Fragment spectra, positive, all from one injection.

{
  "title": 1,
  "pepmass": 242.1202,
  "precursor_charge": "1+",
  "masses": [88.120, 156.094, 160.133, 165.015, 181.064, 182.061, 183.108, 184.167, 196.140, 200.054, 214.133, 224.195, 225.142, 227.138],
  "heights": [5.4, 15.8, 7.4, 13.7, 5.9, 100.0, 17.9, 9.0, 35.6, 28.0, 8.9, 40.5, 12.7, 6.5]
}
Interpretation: Tentative composition C12H20NO2S+. This scan alone may not settle the call. Much of the strong signal is not assigned to this ion. Retention time: 1901 s.

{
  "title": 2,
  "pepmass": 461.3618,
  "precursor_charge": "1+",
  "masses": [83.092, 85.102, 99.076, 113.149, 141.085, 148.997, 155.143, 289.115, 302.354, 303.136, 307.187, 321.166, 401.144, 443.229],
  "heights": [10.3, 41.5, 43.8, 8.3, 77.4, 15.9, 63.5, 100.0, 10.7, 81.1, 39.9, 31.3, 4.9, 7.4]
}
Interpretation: Tentative composition C29H49O4+. This ion alone may not settle the call. Much of the strong signal is not assigned to this ion. Retention time: 1907 s.

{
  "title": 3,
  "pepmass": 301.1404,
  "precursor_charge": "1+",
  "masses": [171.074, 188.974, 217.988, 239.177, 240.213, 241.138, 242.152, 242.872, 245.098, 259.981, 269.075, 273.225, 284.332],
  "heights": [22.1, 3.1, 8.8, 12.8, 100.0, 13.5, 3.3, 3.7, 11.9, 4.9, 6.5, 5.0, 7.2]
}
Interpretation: The ion is C16H22NaO4+. This scan alone may not settle the call. Retention time: 1912 s.

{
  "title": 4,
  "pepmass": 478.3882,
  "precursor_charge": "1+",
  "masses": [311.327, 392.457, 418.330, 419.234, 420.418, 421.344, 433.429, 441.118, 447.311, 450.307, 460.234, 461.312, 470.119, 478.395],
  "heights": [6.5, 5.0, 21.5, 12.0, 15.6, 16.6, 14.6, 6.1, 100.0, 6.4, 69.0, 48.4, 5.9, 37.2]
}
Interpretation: Tentative composition C29H52NO4+. This scan alone may not settle the call. Much of the strong signal is not assigned to this ion. Retention time: 1931 s.

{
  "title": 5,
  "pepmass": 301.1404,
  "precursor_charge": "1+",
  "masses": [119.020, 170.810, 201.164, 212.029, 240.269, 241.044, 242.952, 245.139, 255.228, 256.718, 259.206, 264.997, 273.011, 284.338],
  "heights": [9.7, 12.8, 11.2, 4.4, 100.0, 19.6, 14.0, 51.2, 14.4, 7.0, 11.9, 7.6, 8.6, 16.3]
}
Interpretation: Tentative composition C16H22NaO4+. This scan alone may not settle the call. Retention time: 1942 s.

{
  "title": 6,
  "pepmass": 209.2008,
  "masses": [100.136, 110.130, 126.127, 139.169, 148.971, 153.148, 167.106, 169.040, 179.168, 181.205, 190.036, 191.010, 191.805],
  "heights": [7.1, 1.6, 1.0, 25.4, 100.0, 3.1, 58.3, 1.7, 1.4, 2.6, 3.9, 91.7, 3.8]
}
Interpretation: Tentative composition C13H25N2+. This scan alone may not settle the call. Much of the strong signal is not assigned to this ion. Retention time: 1943 s.

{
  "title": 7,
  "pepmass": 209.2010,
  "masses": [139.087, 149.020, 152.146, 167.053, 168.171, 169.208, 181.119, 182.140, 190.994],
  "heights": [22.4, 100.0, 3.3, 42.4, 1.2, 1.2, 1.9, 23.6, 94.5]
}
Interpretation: The ion is C13H25N2+. This scan alone may not settle the call. Much of the strong signal is not assigned to this ion. Retention time: 1972 s.

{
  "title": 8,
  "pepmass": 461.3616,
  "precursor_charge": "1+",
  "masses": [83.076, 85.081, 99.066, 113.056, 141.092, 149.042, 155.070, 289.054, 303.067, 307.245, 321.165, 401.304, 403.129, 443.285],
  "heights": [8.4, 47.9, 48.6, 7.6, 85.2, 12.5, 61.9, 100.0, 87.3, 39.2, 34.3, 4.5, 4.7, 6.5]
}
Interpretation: Tentative composition C29H49O4+. This ion alone may not settle the call. Much of the strong signal is not assigned to this ion. Retention time: 1976 s.

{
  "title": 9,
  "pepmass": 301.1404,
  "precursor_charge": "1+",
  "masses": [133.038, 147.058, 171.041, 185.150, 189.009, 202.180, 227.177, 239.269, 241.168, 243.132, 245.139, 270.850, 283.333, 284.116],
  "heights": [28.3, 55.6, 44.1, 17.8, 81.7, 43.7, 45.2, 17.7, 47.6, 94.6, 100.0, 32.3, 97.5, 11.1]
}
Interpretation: Tentative composition C16H22NaO4+. This scan alone may not settle the call. Retention time: 1981 s.

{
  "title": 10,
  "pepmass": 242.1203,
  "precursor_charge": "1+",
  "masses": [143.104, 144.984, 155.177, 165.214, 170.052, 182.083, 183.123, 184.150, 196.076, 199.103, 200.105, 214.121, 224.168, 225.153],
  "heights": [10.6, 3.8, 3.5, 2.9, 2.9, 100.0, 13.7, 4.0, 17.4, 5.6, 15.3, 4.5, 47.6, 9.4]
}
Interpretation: Tentative composition C12H20NO2S+. This scan alone may not settle the call. Much of the strong signal is not assigned to this ion. Retention time: 1999 s.

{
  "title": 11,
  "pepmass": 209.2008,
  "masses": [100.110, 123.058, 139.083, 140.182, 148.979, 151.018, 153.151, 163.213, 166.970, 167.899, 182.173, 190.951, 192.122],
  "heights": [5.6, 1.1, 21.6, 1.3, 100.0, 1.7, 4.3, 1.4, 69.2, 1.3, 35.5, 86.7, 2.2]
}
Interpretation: Likely siloxane background ion. This scan alone may not settle the call. Retention time: 2002 s.

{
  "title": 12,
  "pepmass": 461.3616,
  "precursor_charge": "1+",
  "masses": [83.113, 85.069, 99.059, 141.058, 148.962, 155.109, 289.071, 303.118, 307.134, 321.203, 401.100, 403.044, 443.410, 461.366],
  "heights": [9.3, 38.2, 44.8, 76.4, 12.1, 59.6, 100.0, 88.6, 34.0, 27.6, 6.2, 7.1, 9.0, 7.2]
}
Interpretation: Tentative composition C29H49O4+. This ion alone may not settle the call. Much of the strong signal is not assigned to this ion. Retention time: 2005 s.

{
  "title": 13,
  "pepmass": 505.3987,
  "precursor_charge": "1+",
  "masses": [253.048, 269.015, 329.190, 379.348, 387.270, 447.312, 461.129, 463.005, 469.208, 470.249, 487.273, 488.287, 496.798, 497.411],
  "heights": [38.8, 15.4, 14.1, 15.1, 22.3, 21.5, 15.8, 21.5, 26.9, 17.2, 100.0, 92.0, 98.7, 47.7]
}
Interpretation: Tentative composition C30H53N2O4+. This scan alone may not settle the call. Much of the strong signal is not assigned to this ion. Retention time: 2007 s.

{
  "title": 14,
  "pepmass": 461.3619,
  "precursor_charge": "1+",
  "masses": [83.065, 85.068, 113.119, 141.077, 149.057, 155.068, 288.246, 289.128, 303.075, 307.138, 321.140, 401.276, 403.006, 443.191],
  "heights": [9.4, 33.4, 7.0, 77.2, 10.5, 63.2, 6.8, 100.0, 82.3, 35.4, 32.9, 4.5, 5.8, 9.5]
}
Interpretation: Tentative composition C29H49O4+. This ion alone may not settle the call. Much of the strong signal is not assigned to this ion. Retention time: 2035 s.

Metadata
Sample origin: Homo sapiens
Instrument: LTQ Velos ETD
This injection: method: lipidomics LC-MS/MS positive mode; clinical group: reference population (no known metabolic disease); material: cerebrospinal fluid
Study: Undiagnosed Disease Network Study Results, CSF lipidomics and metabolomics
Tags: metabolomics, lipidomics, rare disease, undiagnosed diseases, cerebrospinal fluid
